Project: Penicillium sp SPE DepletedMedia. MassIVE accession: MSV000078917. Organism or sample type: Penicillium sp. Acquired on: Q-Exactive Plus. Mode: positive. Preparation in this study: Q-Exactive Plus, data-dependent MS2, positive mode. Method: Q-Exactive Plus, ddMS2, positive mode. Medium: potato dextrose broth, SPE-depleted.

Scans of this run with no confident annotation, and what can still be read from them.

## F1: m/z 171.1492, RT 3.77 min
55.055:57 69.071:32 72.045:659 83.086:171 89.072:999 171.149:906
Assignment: Fragments with one fitting formula: 89.072 C3H9N2O+, 83.086 C6H11+, 72.045 C3H6NO+. No formula scored well. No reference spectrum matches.

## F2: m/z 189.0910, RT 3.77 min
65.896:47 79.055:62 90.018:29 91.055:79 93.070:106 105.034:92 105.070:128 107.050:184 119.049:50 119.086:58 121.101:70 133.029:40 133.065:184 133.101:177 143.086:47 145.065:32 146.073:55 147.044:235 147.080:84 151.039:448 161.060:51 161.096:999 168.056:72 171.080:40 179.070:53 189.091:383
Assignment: Fragments with one fitting formula: 133.101 C10H13+, 133.065 C9H9O+, 119.086 C9H11+, 107.050 C7H7O+, 105.070 C8H9+, 93.070 C7H9+, 91.055 C7H7+, 79.055 C6H7+. No formula scored well. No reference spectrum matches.

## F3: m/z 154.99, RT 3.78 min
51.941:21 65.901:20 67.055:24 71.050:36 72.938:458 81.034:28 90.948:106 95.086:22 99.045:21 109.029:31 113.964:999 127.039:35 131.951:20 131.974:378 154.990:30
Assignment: Reads as inorganic or metal-containing ion.

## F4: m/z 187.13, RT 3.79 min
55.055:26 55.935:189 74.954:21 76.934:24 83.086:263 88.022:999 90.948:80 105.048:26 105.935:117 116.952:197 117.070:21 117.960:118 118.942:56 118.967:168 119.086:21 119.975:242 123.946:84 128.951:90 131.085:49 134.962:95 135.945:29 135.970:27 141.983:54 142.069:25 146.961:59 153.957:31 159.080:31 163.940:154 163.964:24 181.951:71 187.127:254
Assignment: Reads as inorganic or metal-containing ion.

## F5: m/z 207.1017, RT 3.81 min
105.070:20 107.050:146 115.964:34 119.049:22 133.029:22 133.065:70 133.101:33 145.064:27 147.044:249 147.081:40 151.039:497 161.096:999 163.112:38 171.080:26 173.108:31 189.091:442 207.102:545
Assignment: Fragments with one fitting formula: 133.065 C9H9O+, 107.050 C7H7O+. No formula scored well. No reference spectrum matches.

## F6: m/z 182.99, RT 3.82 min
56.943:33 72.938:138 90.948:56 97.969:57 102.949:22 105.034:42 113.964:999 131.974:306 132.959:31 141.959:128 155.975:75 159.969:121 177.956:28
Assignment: Reads as inorganic or metal-containing ion.

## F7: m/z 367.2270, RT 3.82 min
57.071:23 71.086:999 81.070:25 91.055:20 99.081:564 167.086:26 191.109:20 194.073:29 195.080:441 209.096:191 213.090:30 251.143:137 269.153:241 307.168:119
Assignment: Fragments with one fitting formula: 99.081 C6H11O+, 71.086 C5H11+. No formula scored well. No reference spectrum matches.

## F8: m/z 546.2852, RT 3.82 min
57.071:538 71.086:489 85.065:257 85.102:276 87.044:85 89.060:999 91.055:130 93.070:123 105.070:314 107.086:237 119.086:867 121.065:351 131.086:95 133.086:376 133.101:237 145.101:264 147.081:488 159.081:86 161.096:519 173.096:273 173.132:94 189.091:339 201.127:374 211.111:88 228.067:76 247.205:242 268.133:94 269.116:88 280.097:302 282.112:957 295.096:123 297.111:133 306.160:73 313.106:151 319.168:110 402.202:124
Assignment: Fragments with one fitting formula: 147.081 C10H11O+, 145.101 C11H13+, 133.101 C10H13+, 131.086 C10H11+, 121.065 C8H9O+, 119.086 C9H11+, 107.086 C8H11+, 105.070 C8H9+, 93.070 C7H9+, 91.055 C7H7+, 89.060 C4H9O2+, 87.044 C4H7O2+, 85.102 C6H13+, 85.065 C5H9O+, 71.086 C5H11+. Possible markers: 89.060 (polyethylene glycol unit). No formula scored well. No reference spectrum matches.

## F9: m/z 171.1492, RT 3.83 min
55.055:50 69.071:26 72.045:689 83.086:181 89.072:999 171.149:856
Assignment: Fragments with one fitting formula: 89.072 C3H9N2O+, 83.086 C6H11+, 72.045 C3H6NO+. No formula scored well. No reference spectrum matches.

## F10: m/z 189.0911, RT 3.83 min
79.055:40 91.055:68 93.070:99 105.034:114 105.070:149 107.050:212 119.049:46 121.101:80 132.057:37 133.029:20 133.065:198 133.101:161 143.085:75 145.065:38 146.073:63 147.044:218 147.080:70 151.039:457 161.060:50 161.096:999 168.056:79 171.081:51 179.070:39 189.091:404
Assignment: Fragments with one fitting formula: 133.101 C10H13+, 107.050 C7H7O+, 105.070 C8H9+, 93.070 C7H9+, 91.055 C7H7+. No formula scored well. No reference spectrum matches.

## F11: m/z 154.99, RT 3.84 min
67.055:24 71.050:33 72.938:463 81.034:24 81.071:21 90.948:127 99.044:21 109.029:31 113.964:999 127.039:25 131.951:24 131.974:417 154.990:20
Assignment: Reads as inorganic or metal-containing ion.

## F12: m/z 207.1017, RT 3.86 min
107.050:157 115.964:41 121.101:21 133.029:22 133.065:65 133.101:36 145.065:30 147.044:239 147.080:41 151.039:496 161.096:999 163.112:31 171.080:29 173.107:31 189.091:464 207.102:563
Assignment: Fragments with one fitting formula: 133.065 C9H9O+, 107.050 C7H7O+. No formula scored well. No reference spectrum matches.

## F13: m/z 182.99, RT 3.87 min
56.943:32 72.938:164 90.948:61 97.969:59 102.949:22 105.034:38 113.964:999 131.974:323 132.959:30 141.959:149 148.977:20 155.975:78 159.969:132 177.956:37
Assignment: Reads as inorganic or metal-containing ion.

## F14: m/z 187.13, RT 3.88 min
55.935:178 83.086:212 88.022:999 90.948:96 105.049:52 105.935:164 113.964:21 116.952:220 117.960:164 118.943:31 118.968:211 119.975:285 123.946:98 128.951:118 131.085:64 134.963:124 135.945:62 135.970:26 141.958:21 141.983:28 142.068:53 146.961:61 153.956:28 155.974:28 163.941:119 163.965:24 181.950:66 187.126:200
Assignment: Reads as inorganic or metal-containing ion.

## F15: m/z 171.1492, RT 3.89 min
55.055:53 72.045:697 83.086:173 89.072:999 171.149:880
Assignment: Fragments with one fitting formula: 89.072 C3H9N2O+, 83.086 C6H11+, 72.045 C3H6NO+. No formula scored well. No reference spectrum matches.

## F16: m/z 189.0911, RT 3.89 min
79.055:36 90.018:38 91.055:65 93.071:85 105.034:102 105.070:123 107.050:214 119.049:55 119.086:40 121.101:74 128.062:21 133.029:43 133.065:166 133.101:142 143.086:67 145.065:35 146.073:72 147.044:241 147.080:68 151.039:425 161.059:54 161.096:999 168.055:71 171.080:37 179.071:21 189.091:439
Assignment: Fragments with one fitting formula: 133.101 C10H13+, 133.065 C9H9O+, 107.050 C7H7O+, 105.070 C8H9+, 93.071 C7H9+, 91.055 C7H7+. No formula scored well. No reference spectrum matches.
